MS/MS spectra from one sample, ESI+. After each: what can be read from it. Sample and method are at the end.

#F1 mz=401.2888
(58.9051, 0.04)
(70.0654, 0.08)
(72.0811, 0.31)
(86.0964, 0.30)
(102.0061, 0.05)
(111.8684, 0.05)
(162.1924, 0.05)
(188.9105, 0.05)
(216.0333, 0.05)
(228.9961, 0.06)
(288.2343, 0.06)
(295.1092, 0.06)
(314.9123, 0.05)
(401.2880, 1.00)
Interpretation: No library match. Formula: undetermined. Fragments with one fitting formula: 86.0964 C5H12N+, 72.0811 C4H10N+, 70.0654 C4H8N+. Possible markers: 86.0964 (leucine or isoleucine immonium), 70.0654 (proline immonium). Retention 190 s.

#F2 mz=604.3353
(70.0654, 0.63) C4H8N+
(71.0618, 0.03)
(72.0812, 0.22) C4H10N+
(84.0446, 0.04) C4H6NO+
(84.0812, 0.04)
(86.0964, 0.20) C5H12N+
(120.0807, 0.36) C8H10N+
(132.1018, 0.14) C6H14NO2+
(209.0909, 0.05)
(219.1493, 0.30) C13H19N2O+
(229.1548, 1.00) C11H21N2O3+
(247.1441, 0.05) C14H19N2O2+
(277.8260, 0.04)
(486.3991, 0.04)
Interpretation: C30H46N5O8+; most likely C30H45N5O8 as [M+H]+. No structure assigned. Likely class: Polypeptides. Retention 194 s.

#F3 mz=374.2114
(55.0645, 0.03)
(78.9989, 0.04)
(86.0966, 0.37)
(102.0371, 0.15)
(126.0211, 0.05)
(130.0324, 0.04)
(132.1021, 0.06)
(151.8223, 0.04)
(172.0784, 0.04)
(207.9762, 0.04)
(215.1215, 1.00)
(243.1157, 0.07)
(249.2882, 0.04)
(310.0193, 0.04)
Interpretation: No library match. Formula: undetermined. Fragments with one fitting formula: 132.1021 C6H14NO2+, 86.0966 C5H12N+. Possible markers: 86.0966 (leucine or isoleucine immonium). Retention 210 s.

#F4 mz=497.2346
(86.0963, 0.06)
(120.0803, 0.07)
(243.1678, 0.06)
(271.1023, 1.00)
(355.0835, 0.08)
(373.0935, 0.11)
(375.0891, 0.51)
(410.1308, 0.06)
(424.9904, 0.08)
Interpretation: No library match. Formula: undetermined. Fragments with one fitting formula: 120.0803 C8H10N+, 86.0963 C5H12N+. Retention 240 s.

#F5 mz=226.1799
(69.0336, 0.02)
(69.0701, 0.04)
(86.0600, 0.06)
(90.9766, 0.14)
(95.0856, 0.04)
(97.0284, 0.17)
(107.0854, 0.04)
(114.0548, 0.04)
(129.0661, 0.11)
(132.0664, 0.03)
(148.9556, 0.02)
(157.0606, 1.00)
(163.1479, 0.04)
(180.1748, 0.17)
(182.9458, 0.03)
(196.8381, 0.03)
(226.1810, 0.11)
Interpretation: Tentative composition C13H24NO2+. Some main peaks are unassigned, so the spectrum may be mixed. Retention 261 s.

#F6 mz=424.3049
(107.0855, 0.08) C8H11+
(159.1170, 0.09) C12H15+
(335.2360, 0.13) C24H31O+
(353.2491, 0.37) C24H33O2+
(371.2568, 1.00) C24H35O3+
(372.2586, 0.10)
(389.2663, 0.10) C24H37O4+
Interpretation: Tentatively 3-Dehydrocholic acid, CC(CCC(=O)O)C1CCC2C3C(O)CC4CC(=O)CCC4(C)C3CC(O)C12C (C24H38O5, [M+NH4]+). Retention 296 s.
Possible structures for C24H38O5 [M+NH4]+ (probability): 3-Dehydrocholic acid, CC(CCC(=O)O)C1CCC2C3C(O)CC4CC(=O)CCC4(C)C3CC(O)C12C 67%; other 33%

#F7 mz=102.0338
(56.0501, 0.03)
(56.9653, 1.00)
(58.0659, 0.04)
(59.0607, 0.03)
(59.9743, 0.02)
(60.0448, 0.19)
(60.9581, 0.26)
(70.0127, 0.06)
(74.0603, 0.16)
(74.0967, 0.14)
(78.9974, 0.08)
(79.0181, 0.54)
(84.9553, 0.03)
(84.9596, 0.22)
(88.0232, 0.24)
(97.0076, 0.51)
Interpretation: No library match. Formula: undetermined. Retention 315 s.

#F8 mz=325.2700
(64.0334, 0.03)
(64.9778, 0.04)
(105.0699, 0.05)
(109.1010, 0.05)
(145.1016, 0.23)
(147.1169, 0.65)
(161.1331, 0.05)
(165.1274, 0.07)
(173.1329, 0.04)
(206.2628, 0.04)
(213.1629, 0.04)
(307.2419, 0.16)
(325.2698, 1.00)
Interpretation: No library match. Formula: undetermined. Fragments with one fitting formula: 109.1010 C8H13+, 105.0699 C8H9+. Retention 330 s.

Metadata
Sample origin: Rattus
Acquired on: Q Exactive
Preparation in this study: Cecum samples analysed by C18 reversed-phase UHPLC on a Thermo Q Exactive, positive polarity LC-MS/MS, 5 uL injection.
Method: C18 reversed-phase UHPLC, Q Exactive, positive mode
Material: cecum
Project: SEED - Rat Cecum
MassIVE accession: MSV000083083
